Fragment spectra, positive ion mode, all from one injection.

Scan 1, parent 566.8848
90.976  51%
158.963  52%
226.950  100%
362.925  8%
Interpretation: Likely inorganic or metal-containing ion. RT 37 s.

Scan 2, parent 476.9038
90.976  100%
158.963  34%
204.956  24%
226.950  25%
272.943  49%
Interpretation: Likely inorganic or metal-containing ion. RT 38 s.

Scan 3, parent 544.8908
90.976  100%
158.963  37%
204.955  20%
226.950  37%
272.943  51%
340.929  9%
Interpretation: Likely inorganic or metal-containing ion. RT 38 s.

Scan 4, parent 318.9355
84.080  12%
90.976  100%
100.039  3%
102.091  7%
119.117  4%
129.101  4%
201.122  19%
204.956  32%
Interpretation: Likely inorganic or metal-containing ion. RT 38 s.

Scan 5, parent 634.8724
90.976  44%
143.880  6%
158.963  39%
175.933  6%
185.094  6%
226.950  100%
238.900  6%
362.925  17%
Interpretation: Likely inorganic or metal-containing ion. RT 39 s.

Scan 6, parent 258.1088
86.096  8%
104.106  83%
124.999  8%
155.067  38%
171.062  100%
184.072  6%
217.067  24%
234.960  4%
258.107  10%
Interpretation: Peaks explained: 124.999 C2H6O4P+, 104.106 C5H14NO+, 86.096 C5H12N+. The ion is C8H21NO6P+. RT 39 s.

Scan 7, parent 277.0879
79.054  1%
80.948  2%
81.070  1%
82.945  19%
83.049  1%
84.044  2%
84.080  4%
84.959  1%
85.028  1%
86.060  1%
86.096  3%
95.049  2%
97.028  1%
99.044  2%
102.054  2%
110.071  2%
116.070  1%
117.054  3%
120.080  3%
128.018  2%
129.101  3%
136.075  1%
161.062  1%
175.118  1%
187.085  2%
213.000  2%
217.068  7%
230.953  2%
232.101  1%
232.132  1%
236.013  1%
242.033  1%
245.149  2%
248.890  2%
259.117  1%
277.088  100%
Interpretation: Precursor loses C2H4O2 to 217.068. Fragments with one fitting formula: 117.054 C5H9O3+, 110.071 C5H8N3+, 99.044 C5H7O2+, 95.049 C6H7O+, 81.070 C6H9+. RT 40 s.

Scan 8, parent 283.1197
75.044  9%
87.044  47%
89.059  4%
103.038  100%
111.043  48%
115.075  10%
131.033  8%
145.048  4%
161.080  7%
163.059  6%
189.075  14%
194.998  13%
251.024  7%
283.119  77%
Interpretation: Fragments with one fitting formula: 115.075 C6H11O2+, 111.043 C6H7O2+, 103.038 C4H7O3+, 87.044 C4H7O2+, 75.044 C3H7O2+. Candidate ion formulas, none certain: C11H23O6S+, score 0.27. RT 41 s.

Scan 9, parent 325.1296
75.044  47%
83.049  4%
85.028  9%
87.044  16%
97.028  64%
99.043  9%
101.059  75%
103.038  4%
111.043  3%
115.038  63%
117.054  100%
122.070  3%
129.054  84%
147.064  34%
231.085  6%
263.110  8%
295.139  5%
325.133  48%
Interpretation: Candidate ion formulas, none certain: C13H25O7S+, score 0.87. The first would be C13H24O7S as [M+H]+. Assuming C13H25O7S+: fragment formulas: 129.054 C6H9O3+, 117.054 C5H9O3+, 101.059 C5H9O2+, 97.028 C5H5O2+. RT 42 s.

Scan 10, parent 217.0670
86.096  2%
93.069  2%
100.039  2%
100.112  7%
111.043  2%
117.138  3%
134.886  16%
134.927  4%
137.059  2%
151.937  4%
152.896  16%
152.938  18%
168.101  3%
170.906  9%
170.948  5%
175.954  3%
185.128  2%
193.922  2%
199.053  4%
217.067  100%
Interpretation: Fragments with one fitting formula: 93.069 C7H9+. RT 42 s.

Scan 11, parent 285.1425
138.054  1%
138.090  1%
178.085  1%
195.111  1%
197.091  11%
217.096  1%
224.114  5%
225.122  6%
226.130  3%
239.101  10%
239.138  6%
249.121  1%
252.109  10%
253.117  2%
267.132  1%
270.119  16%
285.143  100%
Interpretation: Precursor loses CH4O to 253.117, CH2O2 to 239.138, C2H6O to 239.101, C2H4O2 to 225.122. Main product ions: 239.138 C12H19N2O3+, 239.101 C11H15N2O4+, 225.122 C11H17N2O3+, 197.091 C9H13N2O3+. Likely Palythene, CC=CNC1=C(OC)C(=NCC(=O)O)CC(O)(CO)C1 (C13H20N2O5, [M+H]+). Class: Carboxylic acids and derivatives. RT 43 s.
Structure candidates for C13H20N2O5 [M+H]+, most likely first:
Palythene, CC=CNC1=C(OC)C(=NCC(=O)O)CC(O)(CO)C1: 0.76
other: 0.24

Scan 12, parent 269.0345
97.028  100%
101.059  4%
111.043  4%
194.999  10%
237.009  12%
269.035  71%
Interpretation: Precursor loses CH4O to 237.009. Candidate ion formulas, none certain: C16H10ClO2+, score 0.67; C15H10O3P+, score 0.32. RT 43 s.

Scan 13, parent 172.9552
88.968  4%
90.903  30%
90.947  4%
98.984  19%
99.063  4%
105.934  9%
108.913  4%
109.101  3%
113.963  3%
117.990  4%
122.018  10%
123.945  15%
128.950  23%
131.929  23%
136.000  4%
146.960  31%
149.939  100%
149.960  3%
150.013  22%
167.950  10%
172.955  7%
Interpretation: Likely inorganic or metal-containing ion. RT 45 s.

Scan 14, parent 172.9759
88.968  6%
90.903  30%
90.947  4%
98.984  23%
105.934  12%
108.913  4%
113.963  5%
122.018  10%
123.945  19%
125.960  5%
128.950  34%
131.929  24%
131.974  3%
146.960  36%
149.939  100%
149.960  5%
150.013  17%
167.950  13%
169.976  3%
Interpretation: Likely inorganic or metal-containing ion. RT 47 s.

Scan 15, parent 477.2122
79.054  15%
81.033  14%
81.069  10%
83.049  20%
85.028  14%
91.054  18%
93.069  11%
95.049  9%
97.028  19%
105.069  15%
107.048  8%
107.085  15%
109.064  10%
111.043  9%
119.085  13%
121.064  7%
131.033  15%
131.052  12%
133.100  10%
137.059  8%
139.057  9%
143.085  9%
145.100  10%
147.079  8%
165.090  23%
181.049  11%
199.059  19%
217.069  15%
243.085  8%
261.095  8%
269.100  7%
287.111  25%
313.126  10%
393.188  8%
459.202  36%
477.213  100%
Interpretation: Precursor loses H2O to 459.202. Fragments with one fitting formula: 165.090 C10H13O2+, 105.069 C8H9+, 97.028 C5H5O2+, 91.054 C7H7+, 83.049 C5H7O+. Often a marker: 91.054 (benzyl or tropylium); isomers are possible. Candidate ion formulas, none certain: C22H37O9S+, score 0.34. RT 50 s.

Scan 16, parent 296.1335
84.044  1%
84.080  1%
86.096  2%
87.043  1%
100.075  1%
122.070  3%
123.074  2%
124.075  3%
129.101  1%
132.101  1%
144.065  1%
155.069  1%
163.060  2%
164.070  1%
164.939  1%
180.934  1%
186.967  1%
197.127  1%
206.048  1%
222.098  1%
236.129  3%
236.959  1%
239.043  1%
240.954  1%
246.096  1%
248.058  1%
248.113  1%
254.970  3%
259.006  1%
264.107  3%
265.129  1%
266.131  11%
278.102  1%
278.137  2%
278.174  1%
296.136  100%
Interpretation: Precursor loses CH4O to 264.107. Fragments with one fitting formula: 129.101 C6H13N2O+, 122.070 C6H8N3+, 100.075 C5H10NO+, 86.096 C5H12N+, 84.080 C5H10N+. Often a marker: 86.096 (leucine or isoleucine immonium); isomers are possible. RT 52 s.

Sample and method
Source given for the study: environmental samples
Instrument: Q Exactive
Study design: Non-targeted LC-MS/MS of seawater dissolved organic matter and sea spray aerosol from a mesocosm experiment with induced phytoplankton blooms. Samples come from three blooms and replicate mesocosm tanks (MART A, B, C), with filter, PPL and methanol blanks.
Extract: PPL solid-phase extraction
Bloom: 3
Setting: BEAST 2018 mesocosm experiment
Material: seawater dissolved organic matter
Project: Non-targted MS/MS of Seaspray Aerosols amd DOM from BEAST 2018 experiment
Keywords: DOM, Seaspray, Aerosol
